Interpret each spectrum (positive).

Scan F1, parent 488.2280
S (>40%): 130.064 159.091 [C10H11N2+] 170.059 [C11H8NO+] 302.148 [C16H20N3O3+]
M (10-40%): 129.101 171.060 188.071 [C11H10NO2+] 205.099 [C11H13N2O2+] 294.121 [C12H16N5O4+] 303.149 443.205 [C26H27N4O3+ loss of CH3NO] 488.229 [C27H30N5O4+ precursor]
W (<10%): 70.067 132.081 [C9H10N+] 136.075 [C8H10NO+] 142.066 [C10H8N+] 156.078 160.094 184.072 [C7H10N3O3+] 189.077 [C9H9N4O+] 197.130 [C10H17N2O2+] 206.098 [C15H12N+] 211.147 [C16H19+] 239.117 [C15H15N2O+] 256.143 [C15H18N3O+] 340.128 [C18H18N3O4+] 471.205 [C27H27N4O4+ loss of NH3]
Identity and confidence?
[M+H]+ of C27H29N5O4; probably NC(Cc1c[nH]c2ccccc12)C(=O)N1CCCC1C(=O)NC(Cc1c[nH]c2ccccc12)C(=O)O or a near isomer. Retention time: 4.4 min.
Chance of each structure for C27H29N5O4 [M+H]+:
  NC(Cc1c[nH]c2ccccc12)C(=O)N1CCCC1C(=O)NC(Cc1c[nH]c2ccccc12)C(=O)O 0.73
  something else 0.27

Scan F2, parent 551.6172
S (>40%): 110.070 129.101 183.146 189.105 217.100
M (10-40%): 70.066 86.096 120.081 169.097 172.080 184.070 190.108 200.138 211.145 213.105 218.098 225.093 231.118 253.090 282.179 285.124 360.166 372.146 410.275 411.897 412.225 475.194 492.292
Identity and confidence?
Fragments with one fitting formula: 120.081 C8H10N+, 86.096 C5H12N+, 70.066 C4H8N+. Formula: undetermined. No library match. Retention time: 4.5 min.

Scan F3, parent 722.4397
S (>40%): 185.090 197.127 298.174 310.212 [C16H28N3O3+] 425.276 494.295 607.377 [C30H51N6O7+] 722.440 [C35H60N7O9+ precursor]
M (10-40%): 86.097 [C5H12N+] 129.101 [C6H13N2O+] 157.097 [C7H13N2O2+] 169.132 [C9H17N2O+] 198.129 211.141 [C6H19N4O4+] 229.153 [C11H21N2O3+] 280.164 282.216 311.215 395.227 397.238 426.277 466.299 495.298 579.384 608.380
W (<10%): 116.069 580.389 589.368
What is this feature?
C35H60N7O9+; most likely C35H59N7O9 as [M+H]+. No structure assigned. Class: Polypeptides. Retention time: 4.3 min.

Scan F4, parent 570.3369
S (>40%): 184.072 [C5H15NO4P+]
M (10-40%): 104.106 [C5H14NO+] 534.317 [C26H49NO8P+ loss of 2 H2O] 552.328 [C26H51NO9P+ loss of H2O] 570.339 [C26H53NO10P+ precursor]
W (<10%): 86.097 [C5H12N+] 412.209 [C17H35NO8P+] 452.240 [C20H39NO8P+] 553.329
Identity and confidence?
A weak lead: LPC 18:1;O3, C26H52NO10P, [M+H]+. Retention time: 4.5 min.

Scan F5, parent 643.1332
S (>40%): 333.061
M (10-40%): 86.096 [C5H12N+] 129.102 [C6H13N2O+] 334.061
W (<10%): 70.065 [C4H8N+] 84.079 [C5H10N+] 120.081 [C8H10N+] 141.099 157.097 [C7H13N2O2+] 169.139 181.099 183.150 [C10H19N2O+] 195.076 197.126 211.143 212.103 227.103 240.136 286.142 298.175 335.058 337.100 340.181 539.280 554.280
Identity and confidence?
Tentative composition C24H28N8NaO8S2+. This scan alone may not settle the call. Retention time: 4.4 min.

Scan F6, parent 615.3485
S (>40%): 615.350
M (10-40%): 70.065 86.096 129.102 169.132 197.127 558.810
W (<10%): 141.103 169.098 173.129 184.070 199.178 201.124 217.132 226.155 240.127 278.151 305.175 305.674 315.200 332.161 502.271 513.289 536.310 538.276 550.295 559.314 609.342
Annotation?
Fragments with one fitting formula: 86.096 C5H12N+, 70.065 C4H8N+. Formula: undetermined. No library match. Retention time: 4.5 min.

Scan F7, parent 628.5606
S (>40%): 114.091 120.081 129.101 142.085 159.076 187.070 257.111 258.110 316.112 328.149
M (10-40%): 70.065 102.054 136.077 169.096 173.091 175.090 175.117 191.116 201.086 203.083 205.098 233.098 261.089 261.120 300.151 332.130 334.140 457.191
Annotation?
Fragments with one fitting formula: 136.077 C8H10NO+, 120.081 C8H10N+, 102.054 C4H8NO2+, 70.065 C4H8N+. Formula: undetermined. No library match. Retention time: 4.2 min.

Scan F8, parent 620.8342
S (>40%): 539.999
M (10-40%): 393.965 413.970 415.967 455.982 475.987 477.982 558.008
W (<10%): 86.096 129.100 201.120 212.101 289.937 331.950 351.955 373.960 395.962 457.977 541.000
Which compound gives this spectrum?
Likely inorganic or metal-containing ion. Retention time: 4.2 min.

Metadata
Source given for the study: food metagenome
MS platform: maXis
Preparation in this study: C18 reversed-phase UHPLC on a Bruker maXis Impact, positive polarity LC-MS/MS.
Method: maXis Impact C18 RP-UHPLC positive mode
Setting: food
Material: boneless chuck roast
Dataset: GFOP CMI workshop test data
Keywords: CMI workshop
